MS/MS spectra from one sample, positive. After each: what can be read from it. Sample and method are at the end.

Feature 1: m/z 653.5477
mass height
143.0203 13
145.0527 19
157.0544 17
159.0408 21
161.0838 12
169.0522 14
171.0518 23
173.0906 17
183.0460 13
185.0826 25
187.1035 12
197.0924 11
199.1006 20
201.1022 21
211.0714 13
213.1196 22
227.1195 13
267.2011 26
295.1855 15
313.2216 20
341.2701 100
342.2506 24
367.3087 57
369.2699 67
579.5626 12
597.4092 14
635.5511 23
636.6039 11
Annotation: Composition C43H73O4+; not identified further. A better scan would help confirm this. Some main peaks are unassigned, so the spectrum may be mixed. Elutes at 1632 s.

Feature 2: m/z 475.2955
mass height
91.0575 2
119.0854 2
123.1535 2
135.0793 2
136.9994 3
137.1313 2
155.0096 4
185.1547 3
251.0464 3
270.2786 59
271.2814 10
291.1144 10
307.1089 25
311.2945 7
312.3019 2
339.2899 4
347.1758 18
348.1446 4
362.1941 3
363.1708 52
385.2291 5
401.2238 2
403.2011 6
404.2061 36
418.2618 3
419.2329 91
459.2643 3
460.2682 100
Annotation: Likely formula C28H43O4P ([M+H]+, ion C28H44O4P+). Elutes at 1718 s.

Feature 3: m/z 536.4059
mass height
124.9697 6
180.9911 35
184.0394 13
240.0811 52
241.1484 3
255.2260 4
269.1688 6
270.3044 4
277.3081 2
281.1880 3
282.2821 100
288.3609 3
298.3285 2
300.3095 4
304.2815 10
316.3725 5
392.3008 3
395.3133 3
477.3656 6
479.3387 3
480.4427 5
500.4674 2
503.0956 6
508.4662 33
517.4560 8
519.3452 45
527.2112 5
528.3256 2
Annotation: Composition C28H59NO6P+; not identified further. A better scan would help confirm this. Elutes at 1600 s.

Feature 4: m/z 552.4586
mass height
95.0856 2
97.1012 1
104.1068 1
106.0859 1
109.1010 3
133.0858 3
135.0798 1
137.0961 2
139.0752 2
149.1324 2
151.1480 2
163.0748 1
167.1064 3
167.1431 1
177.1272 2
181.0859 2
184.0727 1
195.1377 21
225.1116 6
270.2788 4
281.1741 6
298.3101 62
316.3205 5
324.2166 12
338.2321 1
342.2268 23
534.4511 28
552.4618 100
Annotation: Tentative composition C33H62NO5+. A better scan would help confirm this. Elutes at 1681 s.
Fragment ions: m/z 552.4618 C33H62NO5+ precursor; m/z 534.4511 C33H60NO4+; m/z 342.2268 C18H32NO5+; m/z 324.2166 C18H30NO4+; m/z 316.3205 C19H42NO2+; m/z 298.3101 C19H40NO+; m/z 281.1741 C16H25O4+; m/z 270.2788 C17H36NO+; m/z 225.1116 C12H17O4+; m/z 195.1377 C12H19O2+; m/z 167.1064 C10H15O2+; m/z 109.1010 C8H13+

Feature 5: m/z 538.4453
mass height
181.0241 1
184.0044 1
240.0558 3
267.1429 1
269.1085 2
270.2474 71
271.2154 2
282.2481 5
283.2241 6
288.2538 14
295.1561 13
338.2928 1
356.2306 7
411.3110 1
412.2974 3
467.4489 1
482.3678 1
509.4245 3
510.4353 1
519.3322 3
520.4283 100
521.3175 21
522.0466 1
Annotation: Tentative composition C32H60NO5+. A better scan would help confirm this. Elutes at 1605 s.

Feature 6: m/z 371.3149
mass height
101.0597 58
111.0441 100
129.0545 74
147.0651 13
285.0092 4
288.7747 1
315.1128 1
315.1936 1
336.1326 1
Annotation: [M+H]+ of C22H42O4, probably Di(2-ethylhexyl) adipate, CCCCC(CC)COC(=O)CCCCC(=O)OCC(CC)CCCC. Elutes at 1581 s.
Fragment ions: m/z 147.0651 C6H11O4+; m/z 129.0545 C6H9O3+; m/z 111.0441 C6H7O2+; m/z 101.0597 C5H9O2+
Chance of each structure for C22H42O4 [M+H]+: Di(2-ethylhexyl) adipate, CCCCC(CC)COC(=O)CCCCC(=O)OCC(CC)CCCC, p=0.76; Dioctyl adipate, CCCCCCCCOC(=O)CCCCC(=O)OCCCCCCCC, p=0.07; not listed, p=0.17

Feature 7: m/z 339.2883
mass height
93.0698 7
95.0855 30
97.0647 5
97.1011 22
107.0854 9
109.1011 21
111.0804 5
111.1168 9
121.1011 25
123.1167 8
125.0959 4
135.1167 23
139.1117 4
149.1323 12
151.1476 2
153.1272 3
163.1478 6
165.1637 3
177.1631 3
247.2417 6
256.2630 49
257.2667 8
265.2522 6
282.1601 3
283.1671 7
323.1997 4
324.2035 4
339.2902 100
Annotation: Composition C21H39O3+; not identified further. Possibly formed in the source. Elutes at 1608 s.
Fragment ions: m/z 339.2902 C21H39O3+ precursor; m/z 265.2522 C18H33O+; m/z 247.2417 C18H31+; m/z 177.1631 C13H21+; m/z 165.1637 C12H21+; m/z 163.1478 C12H19+; m/z 153.1272 C10H17O+; m/z 151.1476 C11H19+; m/z 149.1323 C11H17+; m/z 139.1117 C9H15O+; m/z 135.1167 C10H15+; m/z 125.0959 C8H13O+; m/z 123.1167 C9H15+; m/z 121.1011 C9H13+; m/z 111.1168 C8H15+; m/z 111.0804 C7H11O+; m/z 109.1011 C8H13+; m/z 107.0854 C8H11+; m/z 97.1011 C7H13+; m/z 97.0647 C6H9O+; m/z 95.0855 C7H11+; m/z 93.0698 C7H9+

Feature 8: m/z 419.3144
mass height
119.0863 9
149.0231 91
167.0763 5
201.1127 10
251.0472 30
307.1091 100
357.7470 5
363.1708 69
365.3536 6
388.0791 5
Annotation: Likely formula C26H42O4 ([M+H]+, ion C26H43O4+). Some main peaks are unassigned, so the spectrum may be mixed. Elutes at 1686 s.

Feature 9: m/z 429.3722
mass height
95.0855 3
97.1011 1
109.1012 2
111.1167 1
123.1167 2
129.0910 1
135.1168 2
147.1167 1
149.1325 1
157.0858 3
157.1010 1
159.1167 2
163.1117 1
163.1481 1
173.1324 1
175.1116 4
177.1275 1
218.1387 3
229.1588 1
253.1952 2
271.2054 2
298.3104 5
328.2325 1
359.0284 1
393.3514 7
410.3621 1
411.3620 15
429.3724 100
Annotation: Likely formula C29H48O2 ([M+H]+, ion C29H49O2+). Elutes at 1710 s.
Fragment ions: m/z 429.3724 C29H49O2+ precursor; m/z 411.3620 C29H47O+; m/z 393.3514 C29H45+; m/z 271.2054 C19H27O+; m/z 229.1588 C16H21O+; m/z 177.1275 C12H17O+; m/z 175.1116 C12H15O+; m/z 173.1324 C13H17+; m/z 163.1481 C12H19+; m/z 163.1117 C11H15O+; m/z 159.1167 C12H15+; m/z 157.1010 C12H13+; m/z 149.1325 C11H17+; m/z 147.1167 C11H15+; m/z 135.1168 C10H15+; m/z 129.0910 C7H13O2+; m/z 123.1167 C9H15+; m/z 111.1167 C8H15+; m/z 109.1012 C8H13+; m/z 97.1011 C7H13+; m/z 95.0855 C7H11+
Chance of each structure for C29H48O2 [M+H]+: CCC(CCC(C)C1CCC2C3C(=O)C=C4CC(O)CCC4(C)C3CCC12C)C(C)C, p=0.12; CCC(CCC(C)C1CCC2C3C(C=O)=C4CC(O)CCC4(C)C3CCC12C)C(C)C, p=0.08; Stigmastane-3,6-dione, CCC(CCC(C)C1CCC2C3CC(=O)C4CC(=O)CCC4(C)C3CCC12C)C(C)C, p=0.04; not listed, p=0.76

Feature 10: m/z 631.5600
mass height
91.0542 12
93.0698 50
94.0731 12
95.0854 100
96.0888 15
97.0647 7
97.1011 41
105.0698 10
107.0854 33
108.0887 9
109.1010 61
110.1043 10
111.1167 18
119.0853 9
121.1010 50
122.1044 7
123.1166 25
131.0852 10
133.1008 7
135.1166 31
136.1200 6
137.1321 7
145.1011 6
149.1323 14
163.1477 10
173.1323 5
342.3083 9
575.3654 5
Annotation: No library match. Tentative formulas, best first: C36H75N2O6+ (83% of fragment height). Fragments with one fitting formula: 163.1477 C12H19+, 149.1323 C11H17+, 145.1011 C11H13+, 137.1321 C10H17+, 135.1166 C10H15+, 133.1008 C10H13+, 131.0852 C10H11+, 123.1166 C9H15+, 121.1010 C9H13+, 119.0853 C9H11+, 111.1167 C8H15+, 109.1010 C8H13+, 107.0854 C8H11+, 105.0698 C8H9+, 97.1011 C7H13+, 97.0647 C6H9O+, 95.0854 C7H11+, 93.0698 C7H9+, 91.0542 C7H7+. Elutes at 1697 s.

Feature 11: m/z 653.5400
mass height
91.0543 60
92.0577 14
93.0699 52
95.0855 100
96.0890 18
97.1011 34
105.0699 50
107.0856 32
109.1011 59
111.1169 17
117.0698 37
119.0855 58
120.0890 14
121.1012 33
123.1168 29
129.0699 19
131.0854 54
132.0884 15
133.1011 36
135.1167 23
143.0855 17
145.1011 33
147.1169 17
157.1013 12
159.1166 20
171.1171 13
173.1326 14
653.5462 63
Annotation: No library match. Tentative formulas, best first: C43H74O2P+ (97% of fragment height). Fragments with one fitting formula: 173.1326 C13H17+, 171.1171 C13H15+, 159.1166 C12H15+, 157.1013 C12H13+, 147.1169 C11H15+, 145.1011 C11H13+, 143.0855 C11H11+, 135.1167 C10H15+, 133.1011 C10H13+, 131.0854 C10H11+, 129.0699 C10H9+, 123.1168 C9H15+, 121.1012 C9H13+, 119.0855 C9H11+, 117.0698 C9H9+, 111.1169 C8H15+, 109.1011 C8H13+, 107.0856 C8H11+, 105.0699 C8H9+, 97.1011 C7H13+, 95.0855 C7H11+, 93.0699 C7H9+, 91.0543 C7H7+. Elutes at 1569 s.

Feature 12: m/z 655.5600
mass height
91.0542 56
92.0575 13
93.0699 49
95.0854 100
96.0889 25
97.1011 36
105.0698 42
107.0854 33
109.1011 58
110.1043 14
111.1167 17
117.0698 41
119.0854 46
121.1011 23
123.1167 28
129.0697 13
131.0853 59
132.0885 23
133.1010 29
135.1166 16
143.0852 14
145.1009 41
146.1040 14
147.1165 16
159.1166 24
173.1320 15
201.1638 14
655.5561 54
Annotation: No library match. Tentative formulas, best first: C38H75N2O6+ (96% of fragment height). Fragments with one fitting formula: 173.1320 C13H17+, 159.1166 C12H15+, 147.1165 C11H15+, 145.1009 C11H13+, 143.0852 C11H11+, 135.1166 C10H15+, 133.1010 C10H13+, 131.0853 C10H11+, 129.0697 C10H9+, 123.1167 C9H15+, 121.1011 C9H13+, 119.0854 C9H11+, 117.0698 C9H9+, 111.1167 C8H15+, 109.1011 C8H13+, 107.0854 C8H11+, 105.0698 C8H9+, 97.1011 C7H13+, 95.0854 C7H11+, 93.0699 C7H9+, 91.0542 C7H7+. Elutes at 1598 s.

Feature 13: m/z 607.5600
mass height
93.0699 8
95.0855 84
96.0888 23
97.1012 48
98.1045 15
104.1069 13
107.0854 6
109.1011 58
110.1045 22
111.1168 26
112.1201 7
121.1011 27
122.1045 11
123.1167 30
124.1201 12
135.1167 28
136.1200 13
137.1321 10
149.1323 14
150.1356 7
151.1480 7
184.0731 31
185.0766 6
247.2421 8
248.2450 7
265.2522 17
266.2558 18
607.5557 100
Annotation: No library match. Formula: undetermined. Fragments with one fitting formula: 151.1480 C11H19+, 149.1323 C11H17+, 137.1321 C10H17+, 135.1167 C10H15+, 123.1167 C9H15+, 121.1011 C9H13+, 111.1168 C8H15+, 109.1011 C8H13+, 107.0854 C8H11+, 104.1069 C5H14NO+, 97.1012 C7H13+, 95.0855 C7H11+, 93.0699 C7H9+. Elutes at 1704 s.

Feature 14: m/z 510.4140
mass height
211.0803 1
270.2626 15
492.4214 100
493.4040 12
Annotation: Tentative composition C30H56NO5+. A better scan would help confirm this. Some main peaks are unassigned, so the spectrum may be mixed. Elutes at 1567 s.

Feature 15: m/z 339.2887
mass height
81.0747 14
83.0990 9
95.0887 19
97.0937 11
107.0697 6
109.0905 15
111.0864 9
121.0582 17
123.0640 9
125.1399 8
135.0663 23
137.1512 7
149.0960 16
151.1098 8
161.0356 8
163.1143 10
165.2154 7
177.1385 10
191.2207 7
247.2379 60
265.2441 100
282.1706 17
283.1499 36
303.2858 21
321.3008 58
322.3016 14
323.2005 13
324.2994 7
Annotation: Composition C21H39O3+; not identified further. A better scan would help confirm this. Some main peaks are unassigned, so the spectrum may be mixed. Elutes at 1672 s.

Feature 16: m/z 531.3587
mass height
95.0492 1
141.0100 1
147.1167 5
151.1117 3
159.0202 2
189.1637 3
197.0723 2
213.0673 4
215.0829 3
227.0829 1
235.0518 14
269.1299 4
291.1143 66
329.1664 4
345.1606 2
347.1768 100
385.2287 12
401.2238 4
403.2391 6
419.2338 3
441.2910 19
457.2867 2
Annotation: Likely formula C32H51O4P ([M+H]+, ion C32H52O4P+). Elutes at 1707 s.
Fragment ions: m/z 403.2391 C24H36O3P+; m/z 401.2238 C24H34O3P+; m/z 347.1768 C20H28O3P+; m/z 291.1143 C16H20O3P+; m/z 235.0518 C12H12O3P+; m/z 147.1167 C11H15+
Chance of each structure for C32H51O4P [M+H]+: CC(C)(C)c1ccc(OP(OCCCCO)Oc2ccc(C(C)(C)C)cc2C(C)(C)C)c(C(C)(C)C)c1 (in silico), p=0.15; not listed, p=0.85

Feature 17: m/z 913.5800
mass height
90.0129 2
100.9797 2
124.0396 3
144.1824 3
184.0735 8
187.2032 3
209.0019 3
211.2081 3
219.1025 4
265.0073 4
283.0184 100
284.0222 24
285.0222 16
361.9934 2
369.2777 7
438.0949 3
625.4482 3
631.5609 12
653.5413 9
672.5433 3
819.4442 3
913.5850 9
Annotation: Likely formula C47H87O13P ([M+Na]+, ion C47H87NaO13P+). Class: Glycerophospholipids. Elutes at 1648 s.
Fragment ions: m/z 913.5850 C47H87NaO13P+ precursor; m/z 631.5609 C39H76NaO4+; m/z 283.0184 C6H13NaO9P+; m/z 265.0073 C6H11NaO8P+

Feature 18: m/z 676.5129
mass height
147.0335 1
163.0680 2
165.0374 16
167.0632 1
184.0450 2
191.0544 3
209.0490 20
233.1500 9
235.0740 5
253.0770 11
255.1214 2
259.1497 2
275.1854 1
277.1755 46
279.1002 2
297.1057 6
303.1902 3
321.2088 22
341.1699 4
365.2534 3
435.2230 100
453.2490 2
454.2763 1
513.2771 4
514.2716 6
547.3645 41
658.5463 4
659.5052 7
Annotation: Tentative composition C40H70NO7+. A better scan would help confirm this. Elutes at 1664 s.

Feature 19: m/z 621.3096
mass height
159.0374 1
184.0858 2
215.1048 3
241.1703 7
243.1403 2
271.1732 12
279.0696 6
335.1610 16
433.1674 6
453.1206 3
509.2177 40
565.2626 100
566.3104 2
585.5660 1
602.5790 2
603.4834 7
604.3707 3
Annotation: Composition C33H51O7P2+; not identified further. A better scan would help confirm this. Elutes at 1629 s.

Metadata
Species: Homo sapiens
Instrument: LTQ Orbitrap Velos
Study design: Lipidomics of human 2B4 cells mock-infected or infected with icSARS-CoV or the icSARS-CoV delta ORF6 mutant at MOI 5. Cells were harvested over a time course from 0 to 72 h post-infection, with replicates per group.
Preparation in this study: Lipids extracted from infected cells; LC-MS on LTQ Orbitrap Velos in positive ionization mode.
Run details: treatment: icSARS-CoV infection; method: lipidomics, positive ionization, LTQ Orbitrap Velos; dose: MOI 5; material: cells; strain: 2B4; time: 48 h post-infection
Study: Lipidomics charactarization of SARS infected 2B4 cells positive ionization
Tags: proteomics
MassIVE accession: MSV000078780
